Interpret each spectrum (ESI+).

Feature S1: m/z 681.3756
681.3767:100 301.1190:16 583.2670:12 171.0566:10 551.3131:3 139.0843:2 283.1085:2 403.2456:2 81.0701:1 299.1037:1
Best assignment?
By mass alone: 81.0701 C6H9+. Observed at 11.8 min.

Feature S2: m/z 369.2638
179.1432:100[C12H19O+] 81.0701:94[C6H9+] 93.0700:69[C7H9+] 79.0545:59[C6H7+] 107.0857:56[C8H11+] 95.0857:53[C7H11+] 121.1013:52[C9H13+] 193.1224:50[C12H17O2+] 277.2166:48[C18H29O2+ (loss of C3H8O3)] 291.1951:44[C18H27O3+ (loss of C3H10O2)]
Annotation?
C21H37O5+; most likely C21H36O5 as [M+H]+. No structure assigned. This scan alone may not settle the call. (p = 0.79). Observed at 11.9 min.

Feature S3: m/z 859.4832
859.4830:100[precursor] 549.2678:14 551.2837:13 81.0701:6[C6H9+] 79.0545:6[C6H7+] 93.0701:5[C7H9+] 243.0842:5[C9H16NaO6+] 105.0702:5[C8H9+] 85.0287:4[C4H5O2+] 97.0285:4[C5H5O2+]
Annotation?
Best ion formula, uncertain: C45H72NaO14+. (p = 0.65). Observed at 12.3 min.

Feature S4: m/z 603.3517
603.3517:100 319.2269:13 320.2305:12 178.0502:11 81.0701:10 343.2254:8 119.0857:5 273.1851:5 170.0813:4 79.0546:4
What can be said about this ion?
By mass alone: 170.0813 C8H12NO3+, 119.0857 C9H11+, 81.0701 C6H9+, 79.0546 C6H7+. Observed at 12.6 min.

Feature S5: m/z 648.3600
319.2272:100[C20H31O3+] 81.0702:53[C6H9+] 273.1851:44[C18H25O2+] 119.0858:25[C9H11+] 145.1014:16[C11H13+] 79.0546:15[C6H7+] 123.0806:15[C8H11O+] 163.1121:15[C11H15O+] 107.0857:14[C8H11+] 147.0806:14[C10H11O+]
Annotation?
Best ion formula, uncertain: C31H54NO13+. (p = 0.59). Observed at 12.6 min.

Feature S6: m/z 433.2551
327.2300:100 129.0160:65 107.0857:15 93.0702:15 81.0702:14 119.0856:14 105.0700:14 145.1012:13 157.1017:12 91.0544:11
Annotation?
By mass alone: 157.1017 C12H13+, 145.1012 C11H13+, 119.0856 C9H11+, 107.0857 C8H11+, 105.0700 C8H9+, 93.0702 C7H9+, 91.0544 C7H7+, 81.0702 C6H9+. Formula candidates: C23H38NaO6+ (96% of fragment height). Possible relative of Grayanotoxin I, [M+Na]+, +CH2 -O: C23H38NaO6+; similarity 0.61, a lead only. Observed at 12.7 min.

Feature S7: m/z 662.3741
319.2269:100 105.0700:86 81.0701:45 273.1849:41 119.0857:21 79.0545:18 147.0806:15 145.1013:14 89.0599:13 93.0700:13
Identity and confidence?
Formula candidates: C32H56NO13+ (100% of fragment height). If right, neutral C32H52O13, [M+NH4]+. If C32H56NO13+: fragments: 319.2269 C20H31O3+, 273.1849 C18H25O2+, 147.0806 C10H11O+, 145.1013 C11H13+, 119.0857 C9H11+, 105.0700 C8H9+, 93.0700 C7H9+, 89.0599 C4H9O2+, 81.0701 C6H9+, 79.0545 C6H7+. Observed at 12.9 min.

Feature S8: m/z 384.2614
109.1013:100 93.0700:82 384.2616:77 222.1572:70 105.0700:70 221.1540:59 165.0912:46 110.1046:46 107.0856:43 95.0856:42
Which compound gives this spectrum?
Ion formula C25H35O3+; adduct and structure open. What was isolated is the M+1 isotope of that ion. (p = 0.96). Observed at 12.9 min.

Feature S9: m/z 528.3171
291.1954:100[C18H27O3+] 319.2268:85[C20H31O3+] 135.0806:58[C9H11O+] 109.0649:58[C7H9O+] 273.1849:47[C18H25O2+] 95.0492:32[C6H7O+] 93.0700:19[C7H9+] 81.0701:19[C6H9+] 217.1594:18[C15H21O+] 131.0857:16[C10H11+]
Annotation?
Best ion formula, uncertain: C27H46NO9+. (p = 0.59). Observed at 13.0 min.

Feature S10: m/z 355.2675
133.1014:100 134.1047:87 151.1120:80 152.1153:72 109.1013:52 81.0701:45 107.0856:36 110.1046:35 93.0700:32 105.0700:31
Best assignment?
Ion formula C20H36NO4+; adduct and structure open. What was isolated is the M+1 isotope of that ion. (p = 0.92). Observed at 13.2 min.

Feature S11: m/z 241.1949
241.1953:100[precursor] 185.1327:29[C14H17+ (loss of C4H8)] 159.1171:26[C12H15+ (loss of C6H10)] 199.1482:24[C15H19+ (loss of C3H6)] 131.0857:24[C10H11+] 173.1327:24[C13H17+ (loss of C5H8)] 171.1171:23[C13H15+ (loss of C5H10)] 117.0700:19[C9H9+] 143.0856:13[C11H11+ (loss of C7H14)] 145.1013:13[C11H13+ (loss of C7H12)]
Best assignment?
C18H25+; most likely C18H28O2 as [M+H-2H2O]+. No structure assigned. (p = 0.79). Observed at 13.2 min.
Chance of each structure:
- 0.25 19 norandrosterone, CC12CCC3C4CCC(O)CC4CCC3C1CCC2=O as [M+H-2H2O]+
- 0.08 CC1=C2CCC3C4=C(CCC3C2CC1)CC(O)CC4 as [M+H-H2O]+
- 0.03 CC12CCC3C4=C(CCCC4)CCC3C1CCC2=O as [M+H-H2O]+
- 0.64 none of these

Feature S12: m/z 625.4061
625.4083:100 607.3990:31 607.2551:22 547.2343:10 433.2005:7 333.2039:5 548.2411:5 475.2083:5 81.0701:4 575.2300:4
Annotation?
By mass alone: 81.0701 C6H9+. Observed at 13.3 min.

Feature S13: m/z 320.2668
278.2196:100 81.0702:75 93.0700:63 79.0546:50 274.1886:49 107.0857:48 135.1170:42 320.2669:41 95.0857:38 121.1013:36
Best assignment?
Ion formula C21H35O2+; adduct and structure open. What was isolated is the M+1 isotope of that ion. (p = 0.96). Observed at 13.5 min.

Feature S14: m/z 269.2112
85.0650:100[C5H9O+] 81.0702:98[C6H9+] 93.0701:78[C7H9+] 149.1328:65[C11H17+] 159.1172:61 95.0857:57[C7H11+] 135.1171:44[C10H15+] 177.1277:40 107.0857:36[C8H11+] 199.1121:35
Annotation?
Best ion formula, uncertain: C16H29O3+. (p = 0.86). Observed at 13.7 min.

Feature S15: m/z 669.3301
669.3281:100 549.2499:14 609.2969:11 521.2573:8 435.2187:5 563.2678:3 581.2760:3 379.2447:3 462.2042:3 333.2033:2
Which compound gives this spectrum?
Formula candidates: C41H46N2NaO5+ (100% of fragment height). Observed at 13.7 min.

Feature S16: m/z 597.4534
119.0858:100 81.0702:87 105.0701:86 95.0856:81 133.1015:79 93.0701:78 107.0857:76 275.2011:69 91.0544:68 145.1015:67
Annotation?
Formula candidates: C38H61O5+ (100% of fragment height). If right, neutral C38H60O5, [M+H]+. If C38H61O5+: assigned ions: 275.2011 C18H27O2+, 145.1015 C11H13+, 133.1015 C10H13+, 119.0858 C9H11+, 107.0857 C8H11+, 105.0701 C8H9+, 95.0856 C7H11+, 93.0701 C7H9+, 91.0544 C7H7+, 81.0702 C6H9+. Observed at 13.8 min.

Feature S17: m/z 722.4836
319.2271:100[C20H31O3+] 135.0806:60[C9H11O+] 109.0650:58[C7H9O+] 291.1954:56[C18H27O3+] 273.1851:35[C18H25O2+] 81.0702:29[C6H9+] 93.0700:19[C7H9+] 217.1595:19[C15H21O+] 79.0545:18[C6H7+] 131.0858:16[C10H11+]
Annotation?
Best ion formula, uncertain: C40H68NO10+. (p = 0.63). Observed at 13.9 min.

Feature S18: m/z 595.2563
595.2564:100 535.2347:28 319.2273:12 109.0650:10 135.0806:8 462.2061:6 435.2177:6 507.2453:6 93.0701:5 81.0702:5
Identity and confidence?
Neutral losses: C2H4O2 to 535.2347. By mass alone: 135.0806 C9H11O+, 109.0650 C7H9O+, 93.0701 C7H9+, 81.0702 C6H9+. Formula candidates: C33H39O10+ (95% of fragment height); C21H43N2O17+ (95% of fragment height). Observed at 14.0 min.

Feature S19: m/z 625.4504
607.2558:100 547.2343:98 291.1957:83[C18H27O3+] 81.0701:64[C6H9+] 93.0701:51[C7H9+] 107.0857:49[C8H11+] 79.0544:44[C6H7+] 95.0858:38[C7H11+] 105.0702:38[C8H9+] 91.0544:34[C7H7+]
Identity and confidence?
Best ion formula, uncertain: C39H61O6+. (p = 0.56). Observed at 14.1 min.

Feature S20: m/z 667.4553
667.4550:100[precursor] 333.2036:26[C18H30NaO4+] 623.2910:8 389.2299:6[C21H34NaO5+] 95.0856:5[C7H11+] 81.0700:4[C6H9+] 517.2234:4 93.0700:3[C7H9+] 79.0547:2[C6H7+] 607.3298:2
Identity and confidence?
Best ion formula, uncertain: C39H64NaO7+. Observed at 14.4 min.

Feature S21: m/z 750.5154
319.2269:100[C20H31O3+] 135.0806:57[C9H11O+] 109.0650:55[C7H9O+] 273.1851:28[C18H25O2+] 93.0700:18[C7H9+] 81.0701:17[C6H9+] 217.1590:16[C15H21O+] 131.0857:14[C10H11+] 91.0543:14[C7H7+] 107.0857:13[C8H11+]
Which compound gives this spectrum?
Best ion formula, uncertain: C42H72NO10+. This ion alone may not settle the call. (p = 0.65). Observed at 14.5 min.

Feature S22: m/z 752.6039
262.2531:100[C18H32N+] 572.5421:12[C38H70NO2+] 94.0654:10[C6H8N+] 93.0703:9[C7H9+] 96.0811:8[C6H10N+] 432.8004:7 79.0546:6[C6H7+] 83.0856:6[C6H11+] 430.6636:6 81.0701:6[C6H9+]
Annotation?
Best ion formula, uncertain: C44H82NO8+. Likely class: Sphingolipids. (p = 0.81). Observed at 14.9 min.

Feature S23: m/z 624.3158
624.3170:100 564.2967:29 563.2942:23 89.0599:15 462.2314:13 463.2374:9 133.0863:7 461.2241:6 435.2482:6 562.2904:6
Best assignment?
Neutral losses: C2H4O2 to 564.2967. By mass alone: 133.0863 C6H13O3+, 89.0599 C4H9O2+. Observed at 15.2 min.

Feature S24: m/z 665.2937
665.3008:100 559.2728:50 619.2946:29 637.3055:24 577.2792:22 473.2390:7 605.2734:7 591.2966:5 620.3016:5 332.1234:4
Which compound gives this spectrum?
Neutral losses: C2H4O2 to 605.2734. Observed at 15.2 min.

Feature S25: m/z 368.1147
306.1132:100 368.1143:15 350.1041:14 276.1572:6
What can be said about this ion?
Neutral losses: H2O to 350.1041. Formula candidates: C20H18NO6+ (73% of fragment height); C15H23NNaO6S+ (100% of fragment height). If right, neutral C20H17NO6, [M+H]+. If C20H18NO6+: main product ions: 350.1041 C20H16NO5+, 306.1132 C19H16NO3+. Observed at 15.5 min.

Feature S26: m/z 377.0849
377.0854:100[precursor] 147.0442:35[C9H7O2+] 231.0115:32[C6H8NaO8+] 215.0528:22[C7H12NaO6+] 169.0263:19[C9H6NaO2+] 163.0392:18[C9H7O3+] 185.0211:10[C9H6NaO3+] 177.0548:9[C10H9O3+] 201.0372:9[C6H10NaO6+] 359.0746:8[C16H16NaO8+ (loss of H2O)]
What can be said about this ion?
Tentatively Chlorogenic Acid, O=C(C=Cc1ccc(O)c(O)c1)OC1CC(O)(C(=O)O)CC(O)C1O (C16H18O9, [M+Na]+). Likely class: Organooxygen compounds. (p = 0.51). Observed at 15.6 min.
Chance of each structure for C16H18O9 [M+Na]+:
- 0.51 Chlorogenic Acid, O=C(C=Cc1ccc(O)c(O)c1)OC1CC(O)(C(=O)O)CC(O)C1O
- 0.13 Cryptochlorogenic acid, O=C(C=Cc1ccc(O)c(O)c1)OC1C(O)CC(O)(C(=O)O)CC1O
- 0.06 1-Caffeoylquinic acid, O=C(C=Cc1ccc(O)c(O)c1)OC1(C(=O)O)CC(O)C(O)C(O)C1
- 0.05 O=C(C=Cc1ccc(O)c(O)c1)OC1CC(O)C(C(=O)O)C(O)C1O
- 0.04 O=C(C=Cc1cccc(O)c1O)OC1C(O)CC(O)(C(=O)O)CC1O
- 0.21 none of these

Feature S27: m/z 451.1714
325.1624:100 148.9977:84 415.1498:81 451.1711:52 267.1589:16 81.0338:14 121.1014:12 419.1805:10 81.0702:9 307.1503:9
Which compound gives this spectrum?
Neutral losses: 2 H2O to 415.1498. Formula candidates: C21H27N2O9+ (97% of fragment height). If right, neutral C21H26N2O9, [M+H]+. If C21H27N2O9+: fragments: 415.1498 C21H23N2O7+, 267.1589 C15H23O4+, 121.1014 C9H13+, 81.0702 C6H9+, 81.0338 C5H5O+. Observed at 15.6 min.

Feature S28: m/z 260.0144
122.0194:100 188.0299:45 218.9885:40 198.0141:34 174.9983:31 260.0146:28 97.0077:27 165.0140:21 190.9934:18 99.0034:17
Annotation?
Formula candidates: C7H6N3O8+ (83% of fragment height); C9H11NO4PS+ (93% of fragment height). Observed at 15.7 min.

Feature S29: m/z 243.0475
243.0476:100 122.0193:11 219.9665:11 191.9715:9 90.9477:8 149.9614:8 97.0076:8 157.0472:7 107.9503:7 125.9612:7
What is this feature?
Neutral losses: C3H2O3 to 157.0472. Observed at 16.0 min.

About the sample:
Study organism: Solanum lycopersicum
MS platform: Q Exactive
Preparation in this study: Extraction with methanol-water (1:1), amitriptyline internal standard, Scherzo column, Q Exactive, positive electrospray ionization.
Run details: extract: methanol-water (1:1); method: Scherzo column, positive ESI, Q Exactive
Data set: Tomato Endophyte Positive Mode
Tags: Tomato, Endophyte
MassIVE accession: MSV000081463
